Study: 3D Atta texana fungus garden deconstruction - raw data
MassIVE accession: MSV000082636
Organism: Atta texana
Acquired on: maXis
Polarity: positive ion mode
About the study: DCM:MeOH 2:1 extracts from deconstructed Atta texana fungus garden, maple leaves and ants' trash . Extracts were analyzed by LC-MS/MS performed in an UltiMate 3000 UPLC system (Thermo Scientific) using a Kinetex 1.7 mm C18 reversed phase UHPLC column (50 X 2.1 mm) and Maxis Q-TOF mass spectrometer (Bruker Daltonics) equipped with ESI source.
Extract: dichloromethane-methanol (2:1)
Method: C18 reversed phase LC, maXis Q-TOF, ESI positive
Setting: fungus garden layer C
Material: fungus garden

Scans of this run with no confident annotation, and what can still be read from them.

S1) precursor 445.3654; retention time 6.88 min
443.334(100)
269.189(38)
215.144(22)
201.163(29) C15H21+
189.163(21) C14H21+
187.147(20) C14H19+
175.111(41) C12H15O+
159.116(25) C12H15+
147.114(32)
137.132(23) C10H17+
135.117(26)
133.100(25)
109.102(27) C8H13+
95.085(22) C7H11+
Interpretation: Ion formula probably C29H49O3+. A better scan would help confirm this. (p = 0.82)

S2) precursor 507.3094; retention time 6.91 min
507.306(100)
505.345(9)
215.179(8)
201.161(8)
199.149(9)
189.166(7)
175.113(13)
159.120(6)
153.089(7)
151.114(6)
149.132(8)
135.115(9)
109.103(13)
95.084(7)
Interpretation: Ion formula probably C30H44NaO5+. A better scan would help confirm this.

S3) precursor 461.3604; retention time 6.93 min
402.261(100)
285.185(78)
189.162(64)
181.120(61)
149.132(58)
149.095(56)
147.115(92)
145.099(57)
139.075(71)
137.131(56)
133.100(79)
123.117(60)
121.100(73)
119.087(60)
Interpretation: Ion formula probably C29H49O4+. A better scan would help confirm this.

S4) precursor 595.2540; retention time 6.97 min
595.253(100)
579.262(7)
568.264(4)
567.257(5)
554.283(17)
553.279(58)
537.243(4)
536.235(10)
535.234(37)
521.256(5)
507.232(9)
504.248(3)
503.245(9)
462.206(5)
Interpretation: C34H35N4O6+; most likely C34H34N4O6 as [M+H]+. No structure assigned.

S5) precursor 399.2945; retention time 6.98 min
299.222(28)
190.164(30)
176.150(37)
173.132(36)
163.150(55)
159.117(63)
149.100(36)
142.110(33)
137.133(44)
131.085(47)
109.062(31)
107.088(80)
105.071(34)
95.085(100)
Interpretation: By mass alone: 173.132 C13H17+, 159.117 C12H15+, 131.085 C10H11+, 95.085 C7H11+.

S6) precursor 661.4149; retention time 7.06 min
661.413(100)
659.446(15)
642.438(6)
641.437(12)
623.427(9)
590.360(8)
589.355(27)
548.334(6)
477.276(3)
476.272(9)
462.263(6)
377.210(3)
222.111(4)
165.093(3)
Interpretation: Not annotated.

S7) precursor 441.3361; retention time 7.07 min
441.334(43) C29H45O3+ (precursor)
233.152(43)
205.158(100) C14H21O+
191.179(50) C14H23+
189.164(43) C14H21+
187.147(72) C14H19+
177.162(51)
175.111(53) C12H15O+
173.134(49)
161.132(46) C12H17+
149.133(58) C11H17+
147.116(56)
135.117(57)
133.099(43)
Interpretation: Ion formula probably C29H45O3+. The call may need more than this one scan. (p = 0.52)

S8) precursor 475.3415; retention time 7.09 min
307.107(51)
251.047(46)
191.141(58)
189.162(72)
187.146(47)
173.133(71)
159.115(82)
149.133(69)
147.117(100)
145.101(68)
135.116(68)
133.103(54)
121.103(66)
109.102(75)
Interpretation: Composition C29H47O5+; not identified further.
